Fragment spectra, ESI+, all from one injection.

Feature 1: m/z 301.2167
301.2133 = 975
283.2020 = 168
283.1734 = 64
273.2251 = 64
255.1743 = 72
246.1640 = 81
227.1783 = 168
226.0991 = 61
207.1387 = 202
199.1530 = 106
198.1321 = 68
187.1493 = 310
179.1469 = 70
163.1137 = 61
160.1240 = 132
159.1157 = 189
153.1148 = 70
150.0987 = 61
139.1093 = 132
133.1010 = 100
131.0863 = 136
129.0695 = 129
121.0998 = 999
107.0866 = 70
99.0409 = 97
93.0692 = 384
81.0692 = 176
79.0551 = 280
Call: Fragments with one fitting formula: 159.1157 C12H15+, 129.0695 C10H9+, 93.0692 C7H9+, 81.0692 C6H9+. Retention time: 4.6 min.

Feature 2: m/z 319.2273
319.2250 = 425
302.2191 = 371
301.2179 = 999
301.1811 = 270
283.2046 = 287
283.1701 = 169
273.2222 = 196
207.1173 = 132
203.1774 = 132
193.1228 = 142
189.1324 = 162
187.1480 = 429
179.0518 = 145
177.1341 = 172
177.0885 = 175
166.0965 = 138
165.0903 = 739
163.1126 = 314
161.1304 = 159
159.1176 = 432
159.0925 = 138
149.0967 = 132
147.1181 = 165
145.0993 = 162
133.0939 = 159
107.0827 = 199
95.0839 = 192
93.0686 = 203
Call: Ion formula C20H31O3+; adduct and structure open. Retention time: 4.6 min.

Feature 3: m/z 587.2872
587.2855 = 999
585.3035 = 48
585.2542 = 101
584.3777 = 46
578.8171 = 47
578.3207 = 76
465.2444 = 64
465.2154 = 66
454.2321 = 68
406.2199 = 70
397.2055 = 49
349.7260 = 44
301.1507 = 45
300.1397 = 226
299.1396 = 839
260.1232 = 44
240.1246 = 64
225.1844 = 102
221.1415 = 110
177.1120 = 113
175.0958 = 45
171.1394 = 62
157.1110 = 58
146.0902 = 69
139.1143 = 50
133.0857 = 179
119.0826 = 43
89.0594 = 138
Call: Best ion formula, uncertain: C33H39N4O6+. This scan alone may not settle the call. Estimated probability 0.80. Retention time: 4.7 min.
Fragment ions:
175.0958 C8H15O4+
221.1415 C13H19NO2+•
225.1844 C14H25O2+
260.1232 C10H18N3O5+
299.1396 C17H19N2O3+
301.1507 C12H21N4O5+
397.2055 C18H29N4O6+
454.2321 C25H32N3O5+
465.2154 C30H29N2O3+
587.2855 precursor
Ranked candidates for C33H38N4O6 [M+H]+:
CC=C1C(=Cc2[nH]c(C=c3[nH]c(=CC4=NC(=O)C(CC)=C4C)c(C)c3CCC(=O)O)c(CCC(=O)O)c2C)N=C(O)C1C 0.15
C=Cc1c(CC2=NC(=O)C(CCC(=O)O)=C2C)[nH]c(Cc2[nH]c(CC3=NC(=O)C(CCC(=O)O)=C3C)c(C)c2CC)c1C 0.03
not listed 0.82

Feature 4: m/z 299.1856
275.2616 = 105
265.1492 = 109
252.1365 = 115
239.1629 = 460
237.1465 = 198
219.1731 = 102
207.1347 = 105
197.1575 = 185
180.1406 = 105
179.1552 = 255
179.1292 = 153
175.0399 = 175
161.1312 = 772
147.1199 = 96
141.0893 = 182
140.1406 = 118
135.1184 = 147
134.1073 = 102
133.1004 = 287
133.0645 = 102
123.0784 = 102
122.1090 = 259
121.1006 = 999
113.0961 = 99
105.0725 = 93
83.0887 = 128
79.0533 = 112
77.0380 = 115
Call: Best ion formula, uncertain: C16H27O5+. Estimated probability 0.76. Retention time: 4.7 min.
Fragment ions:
77.0380 C6H5+
79.0533 C6H7+
113.0961 C7H13O+
121.1006 C9H13+
133.0645 C9H9O+
161.1312 C12H17+
219.1731 C15H23O+ loss of CH4O4
239.1629 C14H23O3+ loss of C2H4O2
252.1365 C14H20O4+•
Ranked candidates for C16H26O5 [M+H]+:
COC1OC(OC(C)=O)C23OCCC2C(C)CCC3C1C 0.14
methyl 7-[(5S)-2-acetyloxy-5-formylcyclopentyl]heptanoate, COC(=O)CCCCCCC1C(C=O)CCC1OC(C)=O 0.04
not listed 0.82

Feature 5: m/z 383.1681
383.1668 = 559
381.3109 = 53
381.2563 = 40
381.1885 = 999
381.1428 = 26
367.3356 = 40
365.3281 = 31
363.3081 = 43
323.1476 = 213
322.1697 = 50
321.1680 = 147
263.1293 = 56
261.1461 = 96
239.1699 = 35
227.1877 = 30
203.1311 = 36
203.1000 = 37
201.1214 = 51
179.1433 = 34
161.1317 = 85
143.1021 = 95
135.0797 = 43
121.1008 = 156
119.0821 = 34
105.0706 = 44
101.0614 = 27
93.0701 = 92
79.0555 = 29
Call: Likely formula C17H28O8 ([M+Na]+, ion C17H28NaO8+). Retention time: 4.7 min.

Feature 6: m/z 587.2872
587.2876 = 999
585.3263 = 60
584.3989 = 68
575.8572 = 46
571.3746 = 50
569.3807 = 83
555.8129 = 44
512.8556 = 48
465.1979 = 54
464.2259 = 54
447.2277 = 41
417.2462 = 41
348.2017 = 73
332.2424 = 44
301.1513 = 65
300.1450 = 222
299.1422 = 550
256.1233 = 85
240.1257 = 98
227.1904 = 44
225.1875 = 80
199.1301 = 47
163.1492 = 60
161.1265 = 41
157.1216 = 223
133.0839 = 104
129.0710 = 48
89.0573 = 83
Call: Best ion formula, uncertain: C33H39N4O6+. This scan alone may not settle the call. Estimated probability 0.79. Retention time: 4.7 min.
Fragment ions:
157.1216 C9H17O2+
240.1257 C15H16N2O+•
256.1233 C20H16+•
299.1422 C22H19O+
417.2462 C22H33N4O4+
447.2277 C27H31N2O4+
587.2876 precursor

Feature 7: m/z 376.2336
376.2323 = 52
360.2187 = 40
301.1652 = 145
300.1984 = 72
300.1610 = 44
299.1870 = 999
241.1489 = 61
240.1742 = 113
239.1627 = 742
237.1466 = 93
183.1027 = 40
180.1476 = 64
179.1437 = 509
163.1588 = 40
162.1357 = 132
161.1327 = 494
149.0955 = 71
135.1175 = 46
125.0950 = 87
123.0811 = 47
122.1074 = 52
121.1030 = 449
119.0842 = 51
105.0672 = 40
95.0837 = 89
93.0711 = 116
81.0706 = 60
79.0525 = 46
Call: Likely formula C18H30O7 ([M+NH4]+, ion C18H34NO7+). This scan alone may not settle the call. Estimated probability 0.89. Retention time: 4.7 min.
Fragment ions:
81.0706 C6H9+
123.0811 C8H11O+
125.0950 C8H13O+
135.1175 C10H15+
149.0955 C10H13O+
161.1327 C12H17+
179.1437 C12H19O+
239.1627 C14H23O3+
240.1742 C17H22N+
301.1652 C15H25O6+ loss of C3H9NO
376.2323 precursor

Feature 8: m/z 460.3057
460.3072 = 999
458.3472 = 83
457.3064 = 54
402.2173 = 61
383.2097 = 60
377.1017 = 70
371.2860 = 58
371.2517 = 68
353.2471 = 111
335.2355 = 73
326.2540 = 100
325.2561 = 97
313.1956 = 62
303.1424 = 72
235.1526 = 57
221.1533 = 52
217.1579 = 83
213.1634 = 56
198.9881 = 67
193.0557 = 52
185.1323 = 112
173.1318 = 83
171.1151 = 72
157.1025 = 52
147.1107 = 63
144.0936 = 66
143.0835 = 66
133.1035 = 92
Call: Best ion formula, uncertain: C27H42NO5+. Retention time: 4.7 min.

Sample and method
Sample origin: Homo sapiens
Instrument: maXis impact HD
Study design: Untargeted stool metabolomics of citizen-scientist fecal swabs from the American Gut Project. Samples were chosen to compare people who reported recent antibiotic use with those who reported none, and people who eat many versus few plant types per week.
Extract: 90% ethanol-water
Method: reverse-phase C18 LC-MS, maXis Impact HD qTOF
Material: stool (fecal swab)
Study: American Gut Phase 1 - Metabolomics
